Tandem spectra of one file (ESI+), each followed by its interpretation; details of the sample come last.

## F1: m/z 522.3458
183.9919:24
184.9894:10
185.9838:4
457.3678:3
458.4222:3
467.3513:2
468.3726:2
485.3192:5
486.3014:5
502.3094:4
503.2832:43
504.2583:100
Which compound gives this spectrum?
Tentative composition C26H51NO7P+. The selected precursor is its M+2 isotope peak. Eluted at 418 s.

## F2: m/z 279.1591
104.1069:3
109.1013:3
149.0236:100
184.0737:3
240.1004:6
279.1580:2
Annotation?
Tentatively Dibutyl phthalate, CCCCOC(=O)c1ccccc1C(=O)OCCCC or a related isomer (C16H22O4, [M+H]+). Eluted at 418 s.
Ranked candidates for C16H22O4 [M+H]+: Dibutyl phthalate, CCCCOC(=O)c1ccccc1C(=O)OCCCC 51%; Diisobutyl phthalate, CC(C)COC(=O)c1ccccc1C(=O)OCC(C)C 7%; MEHP, CCCCC(CC)COC(=O)c1ccccc1C(=O)O 5%; none of these 37%
Fragment ions: 149.0236 = C8H5O3+ loss of C8H18O; 279.1580 = C16H23O4+ precursor

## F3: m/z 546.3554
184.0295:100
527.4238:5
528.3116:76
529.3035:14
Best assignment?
Ion formula C28H53NO7P+; adduct and structure open. Class: Glycerophospholipids. This scan alone may not settle the call. Eluted at 420 s.
Fragment ions: 184.0295 = C8H9O3P+•

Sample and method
Organism or sample type: Homo sapiens
Acquired on: LTQ Velos ETD
Run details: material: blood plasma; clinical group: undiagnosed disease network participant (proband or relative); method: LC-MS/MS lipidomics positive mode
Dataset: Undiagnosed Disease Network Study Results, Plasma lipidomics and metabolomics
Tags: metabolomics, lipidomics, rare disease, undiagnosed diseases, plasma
